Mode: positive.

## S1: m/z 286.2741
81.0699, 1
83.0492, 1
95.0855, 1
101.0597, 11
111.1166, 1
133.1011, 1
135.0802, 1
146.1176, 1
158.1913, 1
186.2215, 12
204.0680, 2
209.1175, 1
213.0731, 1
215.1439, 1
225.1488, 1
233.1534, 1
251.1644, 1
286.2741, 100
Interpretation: Assigned ions: 186.2215 C12H28N+, 146.1176 C7H16NO2+, 133.1011 C10H13+, 101.0597 C5H9O2+, 95.0855 C7H11+, 83.0492 C5H7O+. Likely formula C17H36NO2 ([M]+, ion C17H36NO2+). Class: Fatty Acyls. Confidence 0.85. RT = 8.1 min.
Structure candidates for C17H36NO2 [M]+, most likely first: CCCCCCCCCC[N+](C)(C)CCCCC(=O)O (in silico) (19%); not listed (81%)

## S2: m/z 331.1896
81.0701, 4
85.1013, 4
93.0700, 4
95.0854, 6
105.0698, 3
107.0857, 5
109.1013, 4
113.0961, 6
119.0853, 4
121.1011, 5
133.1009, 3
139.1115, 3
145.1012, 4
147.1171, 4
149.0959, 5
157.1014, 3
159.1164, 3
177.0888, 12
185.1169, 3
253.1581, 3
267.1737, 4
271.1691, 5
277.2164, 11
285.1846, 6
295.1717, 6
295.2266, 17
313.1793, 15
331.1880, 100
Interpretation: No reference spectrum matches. No confident formula. Mass differences fit H2O to 313.1793, CH2O2 to 285.1846, C2H4O2 to 271.1691, CH2O2 + H2O to 267.1737. Low-mass fragments fit 149.0959 C10H13O+, 147.1171 C11H15+, 121.1011 C9H13+, 113.0961 C7H13O+, 107.0857 C8H11+, 95.0854 C7H11+, 93.0700 C7H9+, 81.0701 C6H9+. RT = 8.2 min

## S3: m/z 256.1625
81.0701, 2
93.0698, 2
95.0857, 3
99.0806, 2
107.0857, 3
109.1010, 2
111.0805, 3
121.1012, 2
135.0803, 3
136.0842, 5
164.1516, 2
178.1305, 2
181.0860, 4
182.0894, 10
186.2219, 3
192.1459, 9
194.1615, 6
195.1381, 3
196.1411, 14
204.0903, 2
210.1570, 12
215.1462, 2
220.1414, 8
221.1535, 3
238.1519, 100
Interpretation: Ion formula C14H23O4+; adduct and structure open. What was isolated is the M+1 isotope of that ion. RT = 8.2 min

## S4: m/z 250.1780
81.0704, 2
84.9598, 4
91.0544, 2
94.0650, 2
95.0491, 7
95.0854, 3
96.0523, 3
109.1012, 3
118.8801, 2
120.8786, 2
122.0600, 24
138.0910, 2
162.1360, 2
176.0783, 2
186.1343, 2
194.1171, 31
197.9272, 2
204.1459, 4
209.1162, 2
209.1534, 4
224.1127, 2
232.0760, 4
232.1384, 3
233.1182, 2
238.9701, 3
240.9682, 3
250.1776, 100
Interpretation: Ion formula C13H25NNaO2+; adduct and structure open. Another ion of the same compound would help confirm this. RT = 8.2 min

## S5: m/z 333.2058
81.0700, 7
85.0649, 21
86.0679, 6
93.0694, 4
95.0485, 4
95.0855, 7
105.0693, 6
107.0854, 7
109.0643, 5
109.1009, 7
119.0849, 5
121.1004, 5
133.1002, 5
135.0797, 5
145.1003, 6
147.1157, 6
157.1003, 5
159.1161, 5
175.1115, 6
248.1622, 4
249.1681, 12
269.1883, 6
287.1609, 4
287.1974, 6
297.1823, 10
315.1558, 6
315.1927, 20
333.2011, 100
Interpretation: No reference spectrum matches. No confident formula. Low-mass fragments fit 109.1009 C8H13+, 109.0643 C7H9O+, 107.0854 C8H11+, 95.0855 C7H11+, 93.0694 C7H9+, 85.0649 C5H9O+, 81.0700 C6H9+. RT = 8.3 min

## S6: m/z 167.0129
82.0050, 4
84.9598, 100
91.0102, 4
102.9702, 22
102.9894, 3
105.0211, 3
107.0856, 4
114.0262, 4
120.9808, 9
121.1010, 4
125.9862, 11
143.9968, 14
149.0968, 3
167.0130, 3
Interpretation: Likely inorganic or metal-containing ion. Confidence 0.80. RT = 8.3 min

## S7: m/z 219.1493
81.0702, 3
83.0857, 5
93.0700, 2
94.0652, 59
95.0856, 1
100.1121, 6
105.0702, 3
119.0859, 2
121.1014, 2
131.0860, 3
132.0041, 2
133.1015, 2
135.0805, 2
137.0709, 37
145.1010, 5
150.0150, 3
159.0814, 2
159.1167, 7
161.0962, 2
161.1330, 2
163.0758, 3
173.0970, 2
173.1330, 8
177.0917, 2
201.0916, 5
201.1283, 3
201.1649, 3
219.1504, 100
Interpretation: Assigned ions: 159.1167 C12H15+, 145.1010 C11H13+, 137.0709 C7H9N2O+, 100.1121 C6H14N+, 94.0652 C6H8N+, 83.0857 C6H11+. [M+H]+ of C13H18N2O, probably 1-cyclohexyl-3-phenylurea, O=C(Nc1ccccc1)NC1CCCCC1. Class: Benzene and substituted derivatives. Confidence 0.77. RT = 8.3 min.
Structure candidates for C13H18N2O [M+H]+, most likely first: 1-cyclohexyl-3-phenylurea, O=C(Nc1ccccc1)NC1CCCCC1 (77%); not listed (23%)

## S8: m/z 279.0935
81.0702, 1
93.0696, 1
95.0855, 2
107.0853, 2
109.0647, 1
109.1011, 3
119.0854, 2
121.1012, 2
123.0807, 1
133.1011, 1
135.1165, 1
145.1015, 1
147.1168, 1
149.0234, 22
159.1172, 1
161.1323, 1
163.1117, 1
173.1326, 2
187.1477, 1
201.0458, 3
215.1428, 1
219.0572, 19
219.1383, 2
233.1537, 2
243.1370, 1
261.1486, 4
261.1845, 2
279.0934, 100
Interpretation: Ion formula probably C18H16OP+. The call may need more than this one scan. RT = 8.4 min

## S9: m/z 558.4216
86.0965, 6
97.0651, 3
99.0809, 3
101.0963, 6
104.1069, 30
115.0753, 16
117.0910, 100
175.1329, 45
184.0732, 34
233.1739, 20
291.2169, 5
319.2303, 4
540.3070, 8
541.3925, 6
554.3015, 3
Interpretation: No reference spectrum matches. No confident formula. Low-mass fragments fit 117.0910 C6H13O2+, 115.0753 C6H11O2+, 104.1069 C5H14NO+, 101.0963 C6H13O+, 86.0965 C5H12N+. Possible markers: 104.1069 (choline). RT = 8.4 min

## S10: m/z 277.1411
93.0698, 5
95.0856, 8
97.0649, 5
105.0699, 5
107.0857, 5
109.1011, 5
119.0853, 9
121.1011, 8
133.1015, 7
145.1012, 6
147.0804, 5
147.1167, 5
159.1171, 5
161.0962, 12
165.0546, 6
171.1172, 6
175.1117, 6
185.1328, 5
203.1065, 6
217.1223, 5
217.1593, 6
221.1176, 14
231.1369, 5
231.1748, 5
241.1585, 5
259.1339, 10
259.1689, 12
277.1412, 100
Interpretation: Likely formula C14H22O4 ([M+Na]+, ion C14H22NaO4+). Another ion of the same compound would help confirm this. Confidence 0.85. RT = 8.4 min

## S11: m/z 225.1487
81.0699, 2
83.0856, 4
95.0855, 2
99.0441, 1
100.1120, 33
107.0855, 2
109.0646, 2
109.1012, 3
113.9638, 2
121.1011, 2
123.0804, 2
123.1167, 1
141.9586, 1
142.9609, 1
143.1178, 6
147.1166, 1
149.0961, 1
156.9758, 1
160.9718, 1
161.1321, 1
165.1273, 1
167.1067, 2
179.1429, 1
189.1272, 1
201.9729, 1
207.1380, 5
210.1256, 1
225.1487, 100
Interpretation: Peaks explained: 207.1380 C13H19O2+, 83.0856 C6H11+. Likely formula C13H20O3 ([M+H]+, ion C13H21O3+). RT = 8.5 min

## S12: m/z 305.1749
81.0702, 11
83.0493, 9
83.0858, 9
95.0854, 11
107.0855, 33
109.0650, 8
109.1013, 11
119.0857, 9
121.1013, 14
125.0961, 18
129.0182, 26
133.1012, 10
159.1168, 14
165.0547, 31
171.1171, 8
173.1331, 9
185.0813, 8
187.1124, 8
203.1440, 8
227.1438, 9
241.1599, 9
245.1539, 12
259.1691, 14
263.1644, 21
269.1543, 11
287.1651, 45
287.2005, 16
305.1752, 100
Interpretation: Fragments: 165.0547 C9H9O3+, 107.0855 C8H11+. Ion formula C18H25O4+; adduct and structure open. Confidence 0.99. RT = 8.5 min

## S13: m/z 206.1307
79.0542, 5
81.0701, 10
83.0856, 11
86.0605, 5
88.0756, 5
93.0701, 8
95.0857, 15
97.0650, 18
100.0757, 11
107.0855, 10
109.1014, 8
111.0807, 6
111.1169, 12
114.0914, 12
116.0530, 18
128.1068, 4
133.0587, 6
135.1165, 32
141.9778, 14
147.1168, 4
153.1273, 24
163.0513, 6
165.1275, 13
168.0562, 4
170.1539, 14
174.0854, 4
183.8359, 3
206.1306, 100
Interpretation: Fragments: 170.1539 C10H20NO+, 114.0914 C6H12NO+, 97.0650 C6H9O+, 95.0857 C7H11+. Ion formula probably C10H21ClNO+. Confidence 0.80. RT = 8.6 min

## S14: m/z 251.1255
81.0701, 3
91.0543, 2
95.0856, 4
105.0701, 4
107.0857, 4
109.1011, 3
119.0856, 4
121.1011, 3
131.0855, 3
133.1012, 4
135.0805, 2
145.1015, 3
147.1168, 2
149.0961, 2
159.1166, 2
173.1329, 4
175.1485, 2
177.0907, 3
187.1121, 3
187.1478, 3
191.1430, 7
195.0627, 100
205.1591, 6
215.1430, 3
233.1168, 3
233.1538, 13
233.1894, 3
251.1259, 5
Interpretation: Fragments: 195.0627 C8H12NaO4+, 133.1012 C10H13+. Ion formula probably C12H20NaO4+. Confidence 0.69. RT = 8.7 min.
Structure candidates for C12H20O4 [M+Na]+, most likely first: Dibutyl maleate, CCCCOC(=O)C=CC(=O)OCCCC (10%); dibutan-2-yl (E)-but-2-enedioate, CCC(C)OC(=O)C=CC(=O)OC(C)CC (3%); not listed (87%)

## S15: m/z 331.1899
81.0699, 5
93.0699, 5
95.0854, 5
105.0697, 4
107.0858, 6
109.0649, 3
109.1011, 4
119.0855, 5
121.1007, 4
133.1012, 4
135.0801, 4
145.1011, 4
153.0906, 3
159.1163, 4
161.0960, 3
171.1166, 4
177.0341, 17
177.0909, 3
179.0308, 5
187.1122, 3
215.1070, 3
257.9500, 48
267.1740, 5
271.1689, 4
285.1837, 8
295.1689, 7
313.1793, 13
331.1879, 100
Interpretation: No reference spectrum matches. No confident formula. Mass differences fit H2O to 313.1793, 2 H2O to 295.1689, CH2O2 to 285.1837. Low-mass fragments fit 145.1011 C11H13+, 121.1007 C9H13+, 119.0855 C9H11+, 109.1011 C8H13+, 107.0858 C8H11+, 95.0854 C7H11+, 93.0699 C7H9+, 81.0699 C6H9+. RT = 8.7 min

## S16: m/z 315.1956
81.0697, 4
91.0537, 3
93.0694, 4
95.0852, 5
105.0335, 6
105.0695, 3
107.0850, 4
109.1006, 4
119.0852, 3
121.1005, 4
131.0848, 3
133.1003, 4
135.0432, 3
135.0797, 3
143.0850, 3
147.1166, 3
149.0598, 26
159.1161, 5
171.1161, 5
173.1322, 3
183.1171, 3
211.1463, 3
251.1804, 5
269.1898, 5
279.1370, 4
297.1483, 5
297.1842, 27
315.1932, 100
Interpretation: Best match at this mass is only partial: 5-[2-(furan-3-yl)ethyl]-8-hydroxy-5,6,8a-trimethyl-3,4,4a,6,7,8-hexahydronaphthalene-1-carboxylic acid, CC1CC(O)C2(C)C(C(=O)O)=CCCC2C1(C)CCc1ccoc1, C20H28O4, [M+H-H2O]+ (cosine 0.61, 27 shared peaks). Formula candidates: C20H27O3+ (score 0.96, explains 53%). Assuming C20H27O3+: fragment formulas: 297.1842 C20H25O2+, 149.0598 C9H9O2+. Mass differences fit H2O to 297.1842, CH2O2 to 269.1898, CH2O2 + H2O to 251.1804. RT = 8.7 min

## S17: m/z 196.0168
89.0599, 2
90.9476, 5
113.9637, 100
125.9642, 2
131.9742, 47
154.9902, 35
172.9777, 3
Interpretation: Likely inorganic or metal-containing ion. Confidence 0.80. RT = 8.8 min

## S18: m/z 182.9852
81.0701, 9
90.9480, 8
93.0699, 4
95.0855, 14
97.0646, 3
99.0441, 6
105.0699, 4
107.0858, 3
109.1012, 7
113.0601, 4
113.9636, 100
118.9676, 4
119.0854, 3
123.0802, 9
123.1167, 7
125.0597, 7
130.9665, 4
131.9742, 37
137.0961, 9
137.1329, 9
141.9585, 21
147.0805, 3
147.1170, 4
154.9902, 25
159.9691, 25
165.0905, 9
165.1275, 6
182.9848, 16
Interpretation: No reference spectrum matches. No confident formula. Mass differences fit CO to 154.9902. RT = 8.8 min

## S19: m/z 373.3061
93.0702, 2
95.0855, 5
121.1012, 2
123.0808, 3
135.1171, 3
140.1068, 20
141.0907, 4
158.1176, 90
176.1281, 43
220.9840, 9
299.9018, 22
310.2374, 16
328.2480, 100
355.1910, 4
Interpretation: Assigned ions: 328.2480 C18H34NO4+, 310.2374 C18H32NO3+, 176.1281 C8H18NO3+, 158.1176 C8H16NO2+, 140.1068 C8H14NO+, 95.0855 C7H11+. Ion formula probably C20H41N2O4+. Confidence 0.71. RT = 8.9 min

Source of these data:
Source given for the study: environmental samples
MS platform: Q Exactive
Preparation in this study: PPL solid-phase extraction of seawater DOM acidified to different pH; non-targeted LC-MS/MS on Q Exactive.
Sample: setting: coastal pier, seawater; extract: PPL solid-phase extraction at pH 4; material: seawater dissolved organic matter; treatment: sample pH 4 before extraction
Project: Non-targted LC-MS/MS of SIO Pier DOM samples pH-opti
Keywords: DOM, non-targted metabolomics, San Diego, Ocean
